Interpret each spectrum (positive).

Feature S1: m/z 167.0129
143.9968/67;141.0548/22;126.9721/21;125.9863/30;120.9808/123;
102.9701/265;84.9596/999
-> Likely inorganic or metal-containing ion. Elutes at 3.0 min.

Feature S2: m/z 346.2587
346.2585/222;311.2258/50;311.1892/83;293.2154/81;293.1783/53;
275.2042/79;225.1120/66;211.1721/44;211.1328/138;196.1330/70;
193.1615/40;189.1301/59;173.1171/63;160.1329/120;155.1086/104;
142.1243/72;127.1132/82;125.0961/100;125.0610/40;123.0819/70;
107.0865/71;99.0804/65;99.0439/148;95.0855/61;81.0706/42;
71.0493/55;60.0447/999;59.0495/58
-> Tentative composition C18H36NO5+. Elutes at 3.0 min.
Assigned peaks: 346.2585 C18H36NO5+ precursor; 173.1171 C9H17O3+ (loss of C9H19NO2); 160.1329 C8H18NO2+ (loss of C10H18O3); 125.0961 C8H13O+; 107.0865 C8H11+; 99.0804 C6H11O+; 99.0439 C5H7O2+; 95.0855 C7H11+; 81.0706 C6H9+; 71.0493 C4H7O+; 60.0447 C2H6NO+; 59.0495 C3H7O+

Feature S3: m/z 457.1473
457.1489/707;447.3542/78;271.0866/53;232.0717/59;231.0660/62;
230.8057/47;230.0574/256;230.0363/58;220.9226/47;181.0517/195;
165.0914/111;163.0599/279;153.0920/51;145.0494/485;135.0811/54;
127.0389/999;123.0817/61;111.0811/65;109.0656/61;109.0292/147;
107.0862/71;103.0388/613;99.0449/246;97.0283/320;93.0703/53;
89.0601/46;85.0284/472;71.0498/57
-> Ion C22H26NaO9+, likely [M+Na]+ of C22H26O9; structure open. This scan alone may not settle the call. Elutes at 3.1 min.
Possible structures for C22H26O9 [M+Na]+ (probability): COc1cc(C(=O)C(CO)Oc2c(OC)cc(C=CCO)cc2OC)cc(OC)c1O (in silico) 10%; COc1cc(C(O)C(CO)Oc2c(OC)cc(C=CCO)cc2OC)cc2c1OCO2 (in silico) 4%; something else 86%
Assigned peaks: 457.1489 C22H26NaO9+ precursor; 231.0660 C13H11O4+; 165.0914 C10H13O2+; 163.0599 C6H11O5+; 153.0920 C9H13O2+; 145.0494 C6H9O4+; 135.0811 C9H11O+; 127.0389 C6H7O3+; 123.0817 C8H11O+; 111.0811 C7H11O+; 109.0656 C7H9O+; 109.0292 C6H5O2+; 107.0862 C8H11+; 103.0388 C4H7O3+; 99.0449 C5H7O2+; 97.0283 C5H5O2+; 93.0703 C7H9+; 89.0601 C4H9O2+; 85.0284 C4H5O2+; 71.0498 C4H7O+

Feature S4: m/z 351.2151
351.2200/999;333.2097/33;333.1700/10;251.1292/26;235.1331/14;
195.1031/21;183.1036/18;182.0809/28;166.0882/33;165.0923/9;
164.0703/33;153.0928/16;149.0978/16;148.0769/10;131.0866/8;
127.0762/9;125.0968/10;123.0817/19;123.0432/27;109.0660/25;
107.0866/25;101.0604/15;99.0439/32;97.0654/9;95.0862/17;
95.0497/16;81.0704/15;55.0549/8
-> By mass alone: 131.0866 C10H11+, 127.0762 C7H11O2+, 123.0817 C8H11O+, 109.0660 C7H9O+, 107.0866 C8H11+, 95.0862 C7H11+, 81.0704 C6H9+, 55.0549 C4H7+. Elutes at 3.1 min.

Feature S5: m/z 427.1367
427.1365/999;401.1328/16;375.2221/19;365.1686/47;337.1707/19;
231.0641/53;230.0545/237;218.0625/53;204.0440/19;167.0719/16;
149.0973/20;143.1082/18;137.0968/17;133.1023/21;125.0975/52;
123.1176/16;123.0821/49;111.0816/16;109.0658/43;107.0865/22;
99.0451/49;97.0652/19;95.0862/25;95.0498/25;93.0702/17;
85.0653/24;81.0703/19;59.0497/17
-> Tentative composition C21H24NaO8+. Elutes at 3.1 min.
Possible structures for C21H24O8 [M+Na]+ (probability): armaosigenin, COc1cc(C(O)C(CO)Oc2c(OC)cc(C=CC=O)cc2OC)ccc1O 15%; something else 85%
Assigned peaks: 427.1365 C21H24NaO8+ precursor; 149.0973 C10H13O+; 137.0968 C9H13O+; 133.1023 C10H13+; 123.1176 C9H15+; 111.0816 C7H11O+; 109.0658 C7H9O+; 107.0865 C8H11+; 99.0451 C5H7O2+; 97.0652 C6H9O+; 95.0862 C7H11+; 95.0498 C6H7O+; 93.0702 C7H9+; 85.0653 C5H9O+; 81.0703 C6H9+; 59.0497 C3H7O+

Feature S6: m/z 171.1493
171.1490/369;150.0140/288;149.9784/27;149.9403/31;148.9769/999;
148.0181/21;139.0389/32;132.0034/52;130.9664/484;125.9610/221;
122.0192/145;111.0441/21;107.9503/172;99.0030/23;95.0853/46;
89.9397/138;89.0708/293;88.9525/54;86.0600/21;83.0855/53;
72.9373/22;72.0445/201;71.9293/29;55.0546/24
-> Tentative composition C9H19N2O+. Some main peaks are unassigned, so the spectrum may be mixed. Elutes at 3.1 min.

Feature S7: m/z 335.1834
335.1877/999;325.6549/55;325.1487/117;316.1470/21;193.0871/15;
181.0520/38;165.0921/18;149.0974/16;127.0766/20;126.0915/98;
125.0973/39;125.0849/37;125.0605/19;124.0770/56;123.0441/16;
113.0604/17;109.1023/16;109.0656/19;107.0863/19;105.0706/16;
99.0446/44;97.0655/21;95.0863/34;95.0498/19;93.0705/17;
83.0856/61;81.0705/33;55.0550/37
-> By mass alone: 127.0766 C7H11O2+, 125.0973 C8H13O+, 124.0770 C7H10NO+, 109.1023 C8H13+, 109.0656 C7H9O+, 107.0863 C8H11+, 105.0706 C8H9+, 95.0863 C7H11+, 93.0705 C7H9+, 83.0856 C6H11+, 81.0705 C6H9+, 55.0550 C4H7+. Elutes at 3.1 min.

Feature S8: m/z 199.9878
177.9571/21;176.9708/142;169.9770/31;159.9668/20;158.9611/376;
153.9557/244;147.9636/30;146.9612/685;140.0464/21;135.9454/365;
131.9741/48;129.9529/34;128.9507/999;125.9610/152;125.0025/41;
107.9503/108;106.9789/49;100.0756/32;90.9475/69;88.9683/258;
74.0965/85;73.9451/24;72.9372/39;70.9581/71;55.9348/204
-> Likely inorganic or metal-containing ion. Elutes at 3.1 min.

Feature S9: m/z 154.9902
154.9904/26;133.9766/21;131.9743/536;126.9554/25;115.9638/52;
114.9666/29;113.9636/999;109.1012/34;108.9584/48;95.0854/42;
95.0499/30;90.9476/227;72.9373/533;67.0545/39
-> Likely inorganic or metal-containing ion. Elutes at 3.1 min.

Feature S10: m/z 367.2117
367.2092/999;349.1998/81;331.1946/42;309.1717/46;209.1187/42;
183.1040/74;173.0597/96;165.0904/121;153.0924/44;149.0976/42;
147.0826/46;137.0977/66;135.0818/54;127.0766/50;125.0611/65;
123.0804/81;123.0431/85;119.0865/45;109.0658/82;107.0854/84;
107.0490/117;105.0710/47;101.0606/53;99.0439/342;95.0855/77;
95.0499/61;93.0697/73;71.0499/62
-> Ion C20H31O6+, likely [M+H]+ of C20H30O6; structure open. This scan alone may not settle the call. Elutes at 3.2 min.
Assigned peaks: 367.2092 C20H31O6+ precursor; 349.1998 C20H29O5+ (loss of H2O); 309.1717 C17H25O5+ (loss of C3H6O); 209.1187 C12H17O3+ (loss of C8H14O3); 173.0597 C11H9O2+ (loss of C9H22O4); 165.0904 C10H13O2+; 127.0766 C7H11O2+; 123.0804 C8H11O+; 123.0431 C7H7O2+; 119.0865 C9H11+; 109.0658 C7H9O+; 107.0854 C8H11+; 107.0490 C7H7O+; 105.0710 C8H9+; 101.0606 C5H9O2+; 99.0439 C5H7O2+; 95.0855 C7H11+; 95.0499 C6H7O+; 93.0697 C7H9+; 71.0499 C4H7O+

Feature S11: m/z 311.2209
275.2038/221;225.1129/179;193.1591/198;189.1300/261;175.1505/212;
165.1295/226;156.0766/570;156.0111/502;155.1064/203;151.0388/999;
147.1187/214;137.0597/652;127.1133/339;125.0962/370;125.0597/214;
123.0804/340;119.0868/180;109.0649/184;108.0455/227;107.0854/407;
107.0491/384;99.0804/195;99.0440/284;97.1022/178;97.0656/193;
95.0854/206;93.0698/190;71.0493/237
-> Tentative composition C18H31O4+. Elutes at 3.2 min.
Assigned peaks: 225.1129 C12H17O4+ (loss of C6H14); 193.1591 C13H21O+ (loss of C5H10O3); 155.1064 C9H15O2+ (loss of C9H16O2); 151.0388 C8H7O3+ (loss of C10H24O); 137.0597 C8H9O2+ (loss of C10H22O2); 125.0962 C8H13O+ (loss of C10H18O3); 125.0597 C7H9O2+ (loss of C11H22O2); 123.0804 C8H11O+ (loss of C10H20O3); 119.0868 C9H11+ (loss of C9H20O4); 109.0649 C7H9O+; 107.0854 C8H11+; 107.0491 C7H7O+; 99.0804 C6H11O+; 99.0440 C5H7O2+; 97.1022 C7H13+; 97.0656 C6H9O+; 95.0854 C7H11+; 93.0698 C7H9+; 71.0493 C4H7O+

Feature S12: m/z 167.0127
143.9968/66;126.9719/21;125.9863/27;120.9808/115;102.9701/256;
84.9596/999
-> Likely inorganic or metal-containing ion. Elutes at 3.2 min.

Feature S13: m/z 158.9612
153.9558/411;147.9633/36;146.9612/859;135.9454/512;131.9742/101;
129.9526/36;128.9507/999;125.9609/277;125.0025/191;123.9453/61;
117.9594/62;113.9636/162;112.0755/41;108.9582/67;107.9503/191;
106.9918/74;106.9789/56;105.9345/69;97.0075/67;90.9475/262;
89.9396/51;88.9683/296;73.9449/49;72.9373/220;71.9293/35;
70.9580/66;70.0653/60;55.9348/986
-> Likely inorganic or metal-containing ion. Elutes at 3.3 min.

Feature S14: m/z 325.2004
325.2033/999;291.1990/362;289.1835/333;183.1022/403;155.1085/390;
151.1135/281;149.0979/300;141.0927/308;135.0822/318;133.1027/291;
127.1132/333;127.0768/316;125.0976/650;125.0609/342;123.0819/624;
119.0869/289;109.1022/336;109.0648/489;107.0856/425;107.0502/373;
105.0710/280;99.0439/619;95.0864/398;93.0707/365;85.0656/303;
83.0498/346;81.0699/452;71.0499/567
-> Ion formula C18H29O5+; adduct and structure open. Elutes at 3.3 min.

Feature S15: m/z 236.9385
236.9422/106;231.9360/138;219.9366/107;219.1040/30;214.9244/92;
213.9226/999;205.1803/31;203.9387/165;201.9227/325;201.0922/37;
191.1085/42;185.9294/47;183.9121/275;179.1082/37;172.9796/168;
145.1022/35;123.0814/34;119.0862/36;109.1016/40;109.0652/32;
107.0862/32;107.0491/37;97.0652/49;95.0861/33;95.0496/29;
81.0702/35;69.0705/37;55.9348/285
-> Likely inorganic or metal-containing ion. Elutes at 3.3 min.

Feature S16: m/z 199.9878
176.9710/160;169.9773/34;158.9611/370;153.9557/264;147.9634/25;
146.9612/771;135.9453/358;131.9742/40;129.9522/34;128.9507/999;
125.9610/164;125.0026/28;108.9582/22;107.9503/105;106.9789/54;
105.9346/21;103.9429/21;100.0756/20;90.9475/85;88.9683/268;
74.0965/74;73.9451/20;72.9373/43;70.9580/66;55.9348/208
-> Likely inorganic or metal-containing ion. Elutes at 3.3 min.

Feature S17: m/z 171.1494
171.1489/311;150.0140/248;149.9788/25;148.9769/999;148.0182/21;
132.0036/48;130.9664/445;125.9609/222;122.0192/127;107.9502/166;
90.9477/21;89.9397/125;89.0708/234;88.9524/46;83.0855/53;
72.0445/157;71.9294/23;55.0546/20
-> Tentative composition C9H19N2O+. Some main peaks are unassigned, so the spectrum may be mixed. Elutes at 3.3 min.

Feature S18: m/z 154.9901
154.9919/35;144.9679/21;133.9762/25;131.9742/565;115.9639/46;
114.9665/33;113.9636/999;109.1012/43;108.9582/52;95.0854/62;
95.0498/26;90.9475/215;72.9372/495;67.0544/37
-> Likely inorganic or metal-containing ion. Elutes at 3.3 min.

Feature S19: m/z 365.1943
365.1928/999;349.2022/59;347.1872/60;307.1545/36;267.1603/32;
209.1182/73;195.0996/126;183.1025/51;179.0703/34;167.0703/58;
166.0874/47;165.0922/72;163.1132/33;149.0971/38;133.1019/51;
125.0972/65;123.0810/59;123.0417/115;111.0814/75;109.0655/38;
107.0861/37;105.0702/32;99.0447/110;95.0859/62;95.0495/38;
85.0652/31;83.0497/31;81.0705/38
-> Tentative composition C20H29O6+. This scan alone may not settle the call. Elutes at 3.4 min.
Assigned peaks: 365.1928 C20H29O6+ precursor; 347.1872 C20H27O5+ (loss of H2O); 307.1545 C17H23O5+ (loss of C3H6O); 267.1603 C15H23O4+ (loss of C5H6O2); 209.1182 C12H17O3+ (loss of C8H12O3); 183.1025 C10H15O3+ (loss of C10H14O3); 179.0703 C10H11O3+ (loss of C10H18O3); 167.0703 C9H11O3+ (loss of C11H18O3); 165.0922 C10H13O2+; 149.0971 C10H13O+; 133.1019 C10H13+; 125.0972 C8H13O+; 123.0810 C8H11O+; 111.0814 C7H11O+; 109.0655 C7H9O+; 107.0861 C8H11+; 105.0702 C8H9+; 99.0447 C5H7O2+; 95.0859 C7H11+; 95.0495 C6H7O+; 85.0652 C5H9O+; 83.0497 C5H7O+; 81.0705 C6H9+

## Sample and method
Species: Homo sapiens
Acquired on: Q Exactive
Preparation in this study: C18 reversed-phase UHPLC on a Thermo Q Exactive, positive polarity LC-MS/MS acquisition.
Sample: material: feces; method: C18 RP-UHPLC, positive mode, Q Exactive
Dataset: ONR HumanStudy
Accession: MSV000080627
